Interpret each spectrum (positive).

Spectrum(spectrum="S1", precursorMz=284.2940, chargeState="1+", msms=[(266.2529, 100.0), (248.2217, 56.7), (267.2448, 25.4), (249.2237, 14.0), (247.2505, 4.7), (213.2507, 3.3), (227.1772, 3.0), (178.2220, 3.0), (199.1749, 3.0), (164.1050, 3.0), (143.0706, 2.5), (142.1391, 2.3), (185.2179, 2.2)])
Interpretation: Best ion formula, uncertain: C18H38NO+. Some main peaks are unassigned, so the spectrum may be mixed. It comes off at 42.2 min.

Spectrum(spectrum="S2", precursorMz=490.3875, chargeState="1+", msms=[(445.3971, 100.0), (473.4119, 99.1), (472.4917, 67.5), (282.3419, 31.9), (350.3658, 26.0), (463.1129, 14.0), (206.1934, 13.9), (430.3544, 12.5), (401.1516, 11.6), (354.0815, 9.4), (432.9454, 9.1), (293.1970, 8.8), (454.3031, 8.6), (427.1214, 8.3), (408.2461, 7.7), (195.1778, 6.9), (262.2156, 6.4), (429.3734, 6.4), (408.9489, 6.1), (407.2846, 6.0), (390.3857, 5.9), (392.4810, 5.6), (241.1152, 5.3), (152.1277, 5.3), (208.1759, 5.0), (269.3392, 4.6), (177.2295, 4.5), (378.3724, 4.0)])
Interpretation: Best ion formula, uncertain: C30H52NO4+. Some main peaks are unassigned, so the spectrum may be mixed. It comes off at 42.3 min.

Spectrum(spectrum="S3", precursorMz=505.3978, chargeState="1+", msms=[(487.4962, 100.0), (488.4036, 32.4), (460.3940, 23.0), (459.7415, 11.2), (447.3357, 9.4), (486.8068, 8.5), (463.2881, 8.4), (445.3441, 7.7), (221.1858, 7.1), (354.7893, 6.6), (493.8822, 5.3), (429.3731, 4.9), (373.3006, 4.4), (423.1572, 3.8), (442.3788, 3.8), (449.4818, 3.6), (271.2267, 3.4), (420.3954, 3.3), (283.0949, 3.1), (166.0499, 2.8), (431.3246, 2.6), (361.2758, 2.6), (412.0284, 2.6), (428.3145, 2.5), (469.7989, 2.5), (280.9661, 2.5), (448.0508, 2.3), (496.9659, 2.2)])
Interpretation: Best ion formula, uncertain: C30H53N2O4+. A better scan would help confirm this. It comes off at 42.3 min.

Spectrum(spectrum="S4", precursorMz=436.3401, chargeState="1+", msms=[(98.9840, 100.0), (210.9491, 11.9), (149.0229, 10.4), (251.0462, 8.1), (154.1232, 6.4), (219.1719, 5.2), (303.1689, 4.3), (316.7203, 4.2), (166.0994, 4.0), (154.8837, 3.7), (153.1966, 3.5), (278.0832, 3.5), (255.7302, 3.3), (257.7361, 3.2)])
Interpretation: Best ion formula, uncertain: C26H46NO4+. Some main peaks are unassigned, so the spectrum may be mixed. It comes off at 42.4 min.

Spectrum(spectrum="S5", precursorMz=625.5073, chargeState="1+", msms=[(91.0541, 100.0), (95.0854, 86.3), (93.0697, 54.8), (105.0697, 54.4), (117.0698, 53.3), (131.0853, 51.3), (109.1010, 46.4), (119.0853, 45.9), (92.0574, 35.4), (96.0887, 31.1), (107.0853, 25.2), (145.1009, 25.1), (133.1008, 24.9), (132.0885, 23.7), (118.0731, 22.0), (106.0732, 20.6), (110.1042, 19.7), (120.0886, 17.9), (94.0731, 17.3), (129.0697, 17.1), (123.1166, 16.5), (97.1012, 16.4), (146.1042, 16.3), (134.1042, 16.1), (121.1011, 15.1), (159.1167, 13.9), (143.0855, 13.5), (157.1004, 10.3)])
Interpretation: By mass alone: 159.1167 C12H15+, 157.1004 C12H13+, 145.1009 C11H13+, 143.0855 C11H11+, 133.1008 C10H13+, 131.0853 C10H11+, 129.0697 C10H9+, 123.1166 C9H15+, 121.1011 C9H13+, 119.0853 C9H11+, 117.0698 C9H9+, 109.1010 C8H13+, 107.0853 C8H11+, 105.0697 C8H9+, 97.1012 C7H13+, 95.0854 C7H11+, 93.0697 C7H9+, 91.0541 C7H7+. Possible markers: 91.0541 (benzyl or tropylium). No formula scored well. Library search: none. It comes off at 42.4 min.

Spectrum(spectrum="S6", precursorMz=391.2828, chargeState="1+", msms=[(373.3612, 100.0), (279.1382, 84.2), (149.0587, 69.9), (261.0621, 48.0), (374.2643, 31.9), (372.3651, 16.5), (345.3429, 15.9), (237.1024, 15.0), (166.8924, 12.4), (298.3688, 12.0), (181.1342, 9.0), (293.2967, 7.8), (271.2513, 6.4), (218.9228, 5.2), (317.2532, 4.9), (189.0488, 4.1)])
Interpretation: Best ion formula, uncertain: C24H39O4+. A better scan would help confirm this. Some main peaks are unassigned, so the spectrum may be mixed. It comes off at 42.5 min.

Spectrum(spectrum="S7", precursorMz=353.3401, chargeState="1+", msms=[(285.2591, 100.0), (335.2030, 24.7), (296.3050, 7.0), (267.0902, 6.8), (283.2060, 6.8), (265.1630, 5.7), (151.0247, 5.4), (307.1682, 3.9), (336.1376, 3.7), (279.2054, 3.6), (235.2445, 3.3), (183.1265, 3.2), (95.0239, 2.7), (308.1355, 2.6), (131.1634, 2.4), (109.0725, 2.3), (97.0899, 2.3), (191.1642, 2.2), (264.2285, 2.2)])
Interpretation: Ion formula C23H45O2+; adduct and structure open. A better scan would help confirm this. It comes off at 42.6 min.

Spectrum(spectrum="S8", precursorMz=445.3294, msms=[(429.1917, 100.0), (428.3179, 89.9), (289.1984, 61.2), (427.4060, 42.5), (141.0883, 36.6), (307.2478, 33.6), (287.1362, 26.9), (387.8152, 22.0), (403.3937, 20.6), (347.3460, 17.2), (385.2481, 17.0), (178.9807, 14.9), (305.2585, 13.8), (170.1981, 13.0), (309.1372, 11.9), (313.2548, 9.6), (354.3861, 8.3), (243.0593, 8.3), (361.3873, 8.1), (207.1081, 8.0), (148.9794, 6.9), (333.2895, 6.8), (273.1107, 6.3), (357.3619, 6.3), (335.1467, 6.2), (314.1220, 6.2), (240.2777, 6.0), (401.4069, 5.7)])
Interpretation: Best ion formula, uncertain: C28H45O4+. A better scan would help confirm this. Some main peaks are unassigned, so the spectrum may be mixed. It comes off at 42.7 min.

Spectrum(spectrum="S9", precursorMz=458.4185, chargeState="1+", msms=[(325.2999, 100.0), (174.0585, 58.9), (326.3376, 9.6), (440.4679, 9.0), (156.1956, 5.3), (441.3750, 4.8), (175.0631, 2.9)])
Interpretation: Ion formula C27H56NO4+; adduct and structure open. A better scan would help confirm this. It comes off at 42.8 min.

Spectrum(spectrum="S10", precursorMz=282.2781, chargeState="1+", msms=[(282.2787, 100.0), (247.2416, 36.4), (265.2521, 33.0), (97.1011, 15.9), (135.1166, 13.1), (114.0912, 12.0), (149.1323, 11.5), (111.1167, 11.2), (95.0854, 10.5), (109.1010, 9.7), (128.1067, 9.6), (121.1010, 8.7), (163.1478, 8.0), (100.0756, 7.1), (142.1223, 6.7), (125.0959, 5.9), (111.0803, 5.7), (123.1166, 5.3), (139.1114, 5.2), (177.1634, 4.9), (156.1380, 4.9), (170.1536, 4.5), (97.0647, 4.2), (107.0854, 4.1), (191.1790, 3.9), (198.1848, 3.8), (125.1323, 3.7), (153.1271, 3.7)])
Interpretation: Tentatively the lipid FA 18:1 amide (C18H35NO, [M+H]+). It comes off at 42.9 min.
Fragment ions: m/z 95.0854 C7H11+; m/z 97.0647 C6H9O+; m/z 97.1011 C7H13+; m/z 100.0756 C5H10NO+; m/z 107.0854 C8H11+; m/z 109.1010 C8H13+; m/z 111.0803 C7H11O+; m/z 111.1167 C8H15+; m/z 114.0912 C6H12NO+; m/z 121.1010 C9H13+; m/z 123.1166 C9H15+; m/z 125.0959 C8H13O+; m/z 125.1323 C9H17+; m/z 128.1067 C7H14NO+; m/z 135.1166 C10H15+; m/z 139.1114 C9H15O+; m/z 142.1223 C8H16NO+; m/z 149.1323 C11H17+; m/z 153.1271 C10H17O+; m/z 156.1380 C9H18NO+; m/z 170.1536 C10H20NO+; m/z 198.1848 C12H24NO+; m/z 247.2416 C18H31+; m/z 265.2521 C18H33O+; m/z 282.2787 precursor

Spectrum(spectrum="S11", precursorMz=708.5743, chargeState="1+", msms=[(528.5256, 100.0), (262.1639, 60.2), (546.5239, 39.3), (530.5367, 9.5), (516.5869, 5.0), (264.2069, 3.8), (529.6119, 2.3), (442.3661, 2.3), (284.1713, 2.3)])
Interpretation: Best ion formula, uncertain: C42H78NO7+. A better scan would help confirm this. It comes off at 43.0 min.
Fragment ions: m/z 262.1639 C12H24NO5+; m/z 528.5256 C37H68O+•; m/z 546.5239 C36H68NO2+

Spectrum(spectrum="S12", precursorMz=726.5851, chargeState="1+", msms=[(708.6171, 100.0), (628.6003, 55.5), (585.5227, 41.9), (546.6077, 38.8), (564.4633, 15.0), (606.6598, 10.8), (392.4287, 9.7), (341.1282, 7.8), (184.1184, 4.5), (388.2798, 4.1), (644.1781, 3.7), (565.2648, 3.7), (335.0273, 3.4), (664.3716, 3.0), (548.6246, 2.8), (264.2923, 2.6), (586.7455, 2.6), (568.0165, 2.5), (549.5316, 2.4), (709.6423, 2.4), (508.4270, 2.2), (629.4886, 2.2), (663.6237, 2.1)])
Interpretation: Ion formula C42H80NO8+; adduct and structure open. Likely class: Sphingolipids. A better scan would help confirm this. It comes off at 43.1 min.
Fragment ions: m/z 564.4633 C34H62NO5+; m/z 585.5227 C39H69O3+

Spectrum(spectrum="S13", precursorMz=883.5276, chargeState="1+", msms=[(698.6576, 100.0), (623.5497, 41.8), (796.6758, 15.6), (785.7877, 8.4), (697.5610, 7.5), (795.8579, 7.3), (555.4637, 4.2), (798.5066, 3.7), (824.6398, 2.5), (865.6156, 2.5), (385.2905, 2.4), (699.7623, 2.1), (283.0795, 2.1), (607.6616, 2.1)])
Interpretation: Ion formula C47H80O13P+; adduct and structure open. A better scan would help confirm this. Some main peaks are unassigned, so the spectrum may be mixed. It comes off at 43.1 min.

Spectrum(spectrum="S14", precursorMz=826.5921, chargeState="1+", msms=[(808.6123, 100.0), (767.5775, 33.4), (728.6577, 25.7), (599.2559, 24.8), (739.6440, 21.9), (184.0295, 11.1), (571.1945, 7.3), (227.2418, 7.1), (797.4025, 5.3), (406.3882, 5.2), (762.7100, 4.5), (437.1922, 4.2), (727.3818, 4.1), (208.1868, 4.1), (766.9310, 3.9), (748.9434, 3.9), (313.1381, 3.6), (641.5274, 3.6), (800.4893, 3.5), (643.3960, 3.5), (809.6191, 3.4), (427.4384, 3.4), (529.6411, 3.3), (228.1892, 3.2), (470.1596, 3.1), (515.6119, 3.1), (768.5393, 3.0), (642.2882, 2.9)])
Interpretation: Best ion formula, uncertain: C46H85NO9P+. A better scan would help confirm this. Some main peaks are unassigned, so the spectrum may be mixed. It comes off at 43.1 min.

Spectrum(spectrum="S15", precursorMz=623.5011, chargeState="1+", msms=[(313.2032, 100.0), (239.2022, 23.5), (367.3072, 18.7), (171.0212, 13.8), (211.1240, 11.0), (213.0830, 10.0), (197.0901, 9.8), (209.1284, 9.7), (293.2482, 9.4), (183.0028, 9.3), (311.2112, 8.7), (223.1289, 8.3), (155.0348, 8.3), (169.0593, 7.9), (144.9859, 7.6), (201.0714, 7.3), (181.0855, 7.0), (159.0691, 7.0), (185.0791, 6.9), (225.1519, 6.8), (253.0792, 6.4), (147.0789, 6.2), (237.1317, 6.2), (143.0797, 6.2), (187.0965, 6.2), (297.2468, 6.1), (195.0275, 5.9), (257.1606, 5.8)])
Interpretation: Ion formula C41H67O4+; adduct and structure open. A better scan would help confirm this. Some main peaks are unassigned, so the spectrum may be mixed. It comes off at 43.2 min.

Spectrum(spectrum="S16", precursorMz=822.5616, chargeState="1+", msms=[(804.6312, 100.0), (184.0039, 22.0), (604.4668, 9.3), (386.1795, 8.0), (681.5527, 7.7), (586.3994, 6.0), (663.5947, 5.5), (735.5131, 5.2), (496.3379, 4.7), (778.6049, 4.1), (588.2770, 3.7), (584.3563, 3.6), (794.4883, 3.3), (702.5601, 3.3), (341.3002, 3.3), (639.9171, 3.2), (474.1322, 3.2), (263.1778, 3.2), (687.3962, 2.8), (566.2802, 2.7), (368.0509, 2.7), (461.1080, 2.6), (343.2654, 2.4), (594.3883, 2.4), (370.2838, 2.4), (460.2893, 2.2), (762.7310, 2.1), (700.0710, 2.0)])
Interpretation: Best ion formula, uncertain: C46H81NO9P+. A better scan would help confirm this. Some main peaks are unassigned, so the spectrum may be mixed. It comes off at 43.3 min.

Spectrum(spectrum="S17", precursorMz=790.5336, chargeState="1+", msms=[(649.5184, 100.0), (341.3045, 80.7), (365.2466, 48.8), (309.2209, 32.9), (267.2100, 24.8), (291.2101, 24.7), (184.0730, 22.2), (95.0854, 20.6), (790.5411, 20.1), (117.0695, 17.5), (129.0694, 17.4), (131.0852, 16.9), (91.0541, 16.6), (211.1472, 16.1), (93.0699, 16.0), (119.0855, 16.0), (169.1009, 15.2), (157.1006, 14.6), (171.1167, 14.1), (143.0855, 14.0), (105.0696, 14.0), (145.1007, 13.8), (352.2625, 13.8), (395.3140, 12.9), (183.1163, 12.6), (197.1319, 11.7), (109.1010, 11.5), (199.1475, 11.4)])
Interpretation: Best ion formula, uncertain: C45H77NO8P+. It comes off at 43.3 min.
Fragment ions: m/z 91.0541 C7H7+; m/z 93.0699 C7H9+; m/z 95.0854 C7H11+; m/z 105.0696 C8H9+; m/z 109.1010 C8H13+; m/z 117.0695 C9H9+; m/z 119.0855 C9H11+; m/z 129.0694 C10H9+; m/z 131.0852 C10H11+; m/z 143.0855 C11H11+; m/z 145.1007 C11H13+; m/z 157.1006 C12H13+; m/z 169.1009 C13H13+; m/z 171.1167 C13H15+; m/z 183.1163 C14H15+; m/z 184.0730 C5H15NO4P+; m/z 197.1319 C15H17+; m/z 199.1475 C15H19+; m/z 211.1472 C16H19+; m/z 267.2100 C20H27+; m/z 291.2101 C22H27+; m/z 309.2209 C22H29O+; m/z 341.3045 C21H41O3+; m/z 352.2625 C24H34NO+; m/z 365.2466 C25H33O2+; m/z 395.3140 C24H43O4+; m/z 649.5184 C43H69O4+; m/z 790.5411 precursor

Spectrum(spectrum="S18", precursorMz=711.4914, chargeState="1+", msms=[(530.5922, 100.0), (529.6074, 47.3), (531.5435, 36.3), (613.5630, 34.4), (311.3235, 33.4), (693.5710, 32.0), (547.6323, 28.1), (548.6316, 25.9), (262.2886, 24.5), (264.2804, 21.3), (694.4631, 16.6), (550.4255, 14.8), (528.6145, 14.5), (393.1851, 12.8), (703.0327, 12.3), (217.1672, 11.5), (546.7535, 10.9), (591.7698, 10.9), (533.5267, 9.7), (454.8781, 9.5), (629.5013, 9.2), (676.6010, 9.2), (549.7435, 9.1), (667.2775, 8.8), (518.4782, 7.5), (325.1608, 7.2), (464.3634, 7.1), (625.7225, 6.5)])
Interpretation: Best ion formula, uncertain: C42H67N2O7+. Some main peaks are unassigned, so the spectrum may be mixed. It comes off at 43.4 min.

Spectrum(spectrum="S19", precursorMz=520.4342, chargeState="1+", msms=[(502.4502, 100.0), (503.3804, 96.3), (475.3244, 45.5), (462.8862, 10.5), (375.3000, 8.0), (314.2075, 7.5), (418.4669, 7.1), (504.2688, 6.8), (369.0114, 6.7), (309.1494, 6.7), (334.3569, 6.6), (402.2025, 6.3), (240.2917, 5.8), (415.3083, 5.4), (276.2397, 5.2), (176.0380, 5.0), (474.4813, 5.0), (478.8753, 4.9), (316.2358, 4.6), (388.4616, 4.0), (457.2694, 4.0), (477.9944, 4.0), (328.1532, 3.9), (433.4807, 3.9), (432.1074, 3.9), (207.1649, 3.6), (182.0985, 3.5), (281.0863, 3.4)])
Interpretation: Best ion formula, uncertain: C32H58NO4+. A better scan would help confirm this. Some main peaks are unassigned, so the spectrum may be mixed. It comes off at 43.5 min.

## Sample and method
Organism or sample type: Mus musculus
MS platform: LTQ Orbitrap Velos
Study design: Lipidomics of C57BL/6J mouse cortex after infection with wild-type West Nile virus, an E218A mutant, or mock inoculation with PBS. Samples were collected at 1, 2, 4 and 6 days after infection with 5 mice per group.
Run details: treatment: mock (PBS); time: 4 days; material: brain cortex; extract: MPLEx chloroform/methanol, lipid phase; method: LC-MS/MS lipidomics, positive mode, C18 150 mm; strain: C57BL/6J
Study: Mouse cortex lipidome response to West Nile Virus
